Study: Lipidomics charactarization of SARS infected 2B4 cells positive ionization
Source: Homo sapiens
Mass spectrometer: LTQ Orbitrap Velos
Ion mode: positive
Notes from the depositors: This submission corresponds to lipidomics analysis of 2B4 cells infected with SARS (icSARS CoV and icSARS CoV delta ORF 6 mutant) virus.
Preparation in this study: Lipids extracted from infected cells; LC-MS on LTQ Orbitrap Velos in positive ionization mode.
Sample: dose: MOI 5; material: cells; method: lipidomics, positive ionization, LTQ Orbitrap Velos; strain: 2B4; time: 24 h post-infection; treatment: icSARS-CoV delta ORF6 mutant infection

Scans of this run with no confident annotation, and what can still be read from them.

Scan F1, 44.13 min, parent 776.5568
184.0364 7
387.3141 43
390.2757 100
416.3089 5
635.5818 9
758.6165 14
Ion formula probably C45H79NO7P+.
Peak formulas, by exact mass: 184.0364 C4H11NO5P+; 387.3141 C25H41NO2+•; 390.2757 C20H41NO4P+

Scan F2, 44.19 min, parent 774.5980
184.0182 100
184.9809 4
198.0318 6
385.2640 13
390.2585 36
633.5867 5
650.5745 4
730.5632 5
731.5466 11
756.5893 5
Ion formula probably C43H85NO8P+. A better scan would help confirm this. Much of the strong signal is not assigned to this ion.

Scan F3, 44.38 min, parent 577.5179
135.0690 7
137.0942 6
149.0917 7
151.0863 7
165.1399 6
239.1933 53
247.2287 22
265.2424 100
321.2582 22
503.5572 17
The ion is C37H69O4+. A better scan would help confirm this. Much of the strong signal is not assigned to this ion.

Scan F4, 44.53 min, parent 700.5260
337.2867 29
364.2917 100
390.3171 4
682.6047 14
Ion formula probably C39H75NO7P+. A better scan would help confirm this.

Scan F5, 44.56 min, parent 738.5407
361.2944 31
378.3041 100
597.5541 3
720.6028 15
The ion is C42H77NO7P+. A better scan would help confirm this.

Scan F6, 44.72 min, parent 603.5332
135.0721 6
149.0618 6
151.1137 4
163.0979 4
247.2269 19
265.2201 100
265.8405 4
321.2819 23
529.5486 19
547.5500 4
Ion formula probably C39H71O4+. A better scan would help confirm this. Much of the strong signal is not assigned to this ion.

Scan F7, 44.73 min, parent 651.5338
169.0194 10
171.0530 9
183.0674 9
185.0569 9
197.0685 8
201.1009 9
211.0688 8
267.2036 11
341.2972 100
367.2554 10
The ion is C43H71O4+. A better scan would help confirm this. Much of the strong signal is not assigned to this ion.

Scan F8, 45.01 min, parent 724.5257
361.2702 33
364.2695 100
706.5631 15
The ion is C41H75NO7P+. A better scan would help confirm this.

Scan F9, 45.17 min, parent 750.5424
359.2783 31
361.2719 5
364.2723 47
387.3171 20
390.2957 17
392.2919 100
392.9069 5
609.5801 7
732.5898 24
Ion formula probably C43H77NO7P+. A better scan would help confirm this.
Peak formulas, by exact mass: 392.2919 C20H43NO4P+

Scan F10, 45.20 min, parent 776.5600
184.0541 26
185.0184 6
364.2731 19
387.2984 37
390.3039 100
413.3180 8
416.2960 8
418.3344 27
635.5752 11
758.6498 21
Ion formula probably C45H79NO7P+. A better scan would help confirm this.
Peak formulas, by exact mass: 413.3180 C24H46O3P+; 416.2960 C29H38NO+; 635.5752 C44H75O2+ loss of CH4NO5P

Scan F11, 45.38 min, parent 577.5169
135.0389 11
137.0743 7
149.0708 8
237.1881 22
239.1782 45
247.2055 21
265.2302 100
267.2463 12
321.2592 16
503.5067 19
Ion formula probably C37H69O4+. A better scan would help confirm this.

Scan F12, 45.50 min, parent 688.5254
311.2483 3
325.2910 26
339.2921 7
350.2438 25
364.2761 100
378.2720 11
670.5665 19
Likely formula C38H74NO7P ([M+H]+, ion C38H75NO7P+). Likely class: Glycerophospholipids. A better scan would help confirm this.
Peak formulas, by exact mass: 350.2438 C17H37NO4P+

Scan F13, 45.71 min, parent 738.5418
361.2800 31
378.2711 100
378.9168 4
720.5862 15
Ion formula probably C42H77NO7P+. A better scan would help confirm this.

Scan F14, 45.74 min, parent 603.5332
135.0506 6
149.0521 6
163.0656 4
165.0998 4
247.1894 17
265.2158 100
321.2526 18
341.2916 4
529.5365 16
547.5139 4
Ion formula probably C39H71O4+.
Peak formulas, by exact mass: 247.1894 C13H27O4+; 265.2158 C17H29O2+

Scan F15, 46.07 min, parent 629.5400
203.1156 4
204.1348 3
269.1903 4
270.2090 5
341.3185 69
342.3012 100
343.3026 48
Ion formula probably C41H71O4+. The selected precursor is its M+2 isotope peak.

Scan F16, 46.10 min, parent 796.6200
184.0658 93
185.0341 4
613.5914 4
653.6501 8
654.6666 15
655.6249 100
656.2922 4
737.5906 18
Ion formula probably C46H87NO7P+.

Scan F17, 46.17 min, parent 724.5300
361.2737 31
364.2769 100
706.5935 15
Ion formula probably C41H75NO7P+.
Peak formulas, by exact mass: 361.2737 C23H37O3+

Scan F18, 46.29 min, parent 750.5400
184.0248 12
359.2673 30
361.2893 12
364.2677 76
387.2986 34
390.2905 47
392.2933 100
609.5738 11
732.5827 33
Ion formula probably C43H77NO7P+.

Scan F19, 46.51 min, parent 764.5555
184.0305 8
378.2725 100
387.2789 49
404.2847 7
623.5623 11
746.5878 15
Ion formula probably C44H79NO7P+. A better scan would help confirm this. Much of the strong signal is not assigned to this ion.

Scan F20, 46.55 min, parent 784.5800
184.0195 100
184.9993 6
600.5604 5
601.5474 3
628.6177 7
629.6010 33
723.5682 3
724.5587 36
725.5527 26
Ion formula probably C42H84NNaO8P+. This ion alone may not settle the call.

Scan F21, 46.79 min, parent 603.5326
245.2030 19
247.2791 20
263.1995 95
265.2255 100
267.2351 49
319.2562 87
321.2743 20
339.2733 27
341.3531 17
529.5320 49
The ion is C39H71O4+. A better scan would help confirm this. Much of the strong signal is not assigned to this ion.

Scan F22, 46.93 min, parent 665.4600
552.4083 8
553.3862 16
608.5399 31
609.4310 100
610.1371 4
Ion formula probably C42H64O4P+. The selected precursor is its M+2 isotope peak.

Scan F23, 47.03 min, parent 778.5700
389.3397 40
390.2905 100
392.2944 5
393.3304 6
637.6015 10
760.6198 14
Ion formula probably C45H81NO7P+. A better scan would help confirm this.
Peak formulas, by exact mass: 389.3397 C26H45O2+

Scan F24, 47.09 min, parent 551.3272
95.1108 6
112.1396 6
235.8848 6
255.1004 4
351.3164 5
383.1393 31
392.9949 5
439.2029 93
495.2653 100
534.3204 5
[M+H]+ of C34H47O4P; a weak lead is bis(2,4-ditert-butylphenyl) phenyl phosphate, CC(C)(C)c1ccc(OP(=O)(Oc2ccccc2)Oc2ccc(C(C)(C)C)cc2C(C)(C)C)c(C(C)(C)C)c1 or something close to it.
Peak formulas, by exact mass: 383.1393 C22H24O4P+ loss of C12H24; 439.2029 C26H32O4P+ loss of C8H16; 495.2653 C30H40O4P+ loss of C4H8
Structure candidates for C34H47O4P [M+H]+, most likely first: 33% bis(2,4-ditert-butylphenyl) phenyl phosphate, CC(C)(C)c1ccc(OP(=O)(Oc2ccccc2)Oc2ccc(C(C)(C)C)cc2C(C)(C)C)c(C(C)(C)C)c1; 67% something else

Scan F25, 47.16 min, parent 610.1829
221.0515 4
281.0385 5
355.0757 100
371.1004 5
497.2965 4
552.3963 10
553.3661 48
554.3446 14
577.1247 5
Likely siloxane background ion. A better scan would help confirm this.

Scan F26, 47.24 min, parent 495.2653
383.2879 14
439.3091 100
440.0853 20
The ion is C30H40O4P+. A better scan would help confirm this. Much of the strong signal is not assigned to this ion.

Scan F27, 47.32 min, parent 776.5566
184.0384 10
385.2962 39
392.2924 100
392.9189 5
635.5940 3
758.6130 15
Ion formula probably C45H79NO7P+. Likely class: Glycerophospholipids.
Peak formulas, by exact mass: 184.0384 C11H6NO2+; 385.2962 C25H39NO2+•; 392.2924 C20H43NO4P+

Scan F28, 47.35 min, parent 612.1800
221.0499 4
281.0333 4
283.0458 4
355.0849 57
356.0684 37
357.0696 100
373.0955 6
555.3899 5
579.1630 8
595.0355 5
Likely siloxane background ion. A better scan would help confirm this.

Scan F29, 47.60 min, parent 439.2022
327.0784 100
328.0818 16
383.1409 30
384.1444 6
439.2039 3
Likely formula C26H31O4P ([M+H]+, ion C26H32O4P+).
Peak formulas, by exact mass: 327.0784 C18H16O4P+ loss of C8H16; 383.1409 C22H24O4P+ loss of C4H8; 439.2039 C26H32O4P+ (precursor)
Structure candidates for C26H31O4P [M+H]+, most likely first: 30% bis(4-tert-butylphenyl) phenyl phosphate, CC(C)(C)c1ccc(OP(=O)(Oc2ccccc2)Oc2ccc(C(C)(C)C)cc2)cc1; 12% bis(2-tert-butylphenyl) phenyl phosphate, CC(C)(C)c1ccccc1OP(=O)(Oc1ccccc1)Oc1ccccc1C(C)(C)C; 3% (2,4-ditert-butylphenyl) diphenyl phosphate, CC(C)(C)c1ccc(OP(=O)(Oc2ccccc2)Oc2ccccc2)c(C(C)(C)C)c1; 55% something else

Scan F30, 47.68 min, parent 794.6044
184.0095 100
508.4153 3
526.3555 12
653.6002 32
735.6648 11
Ion formula probably C46H85NO7P+. A better scan would help confirm this. Much of the strong signal is not assigned to this ion.
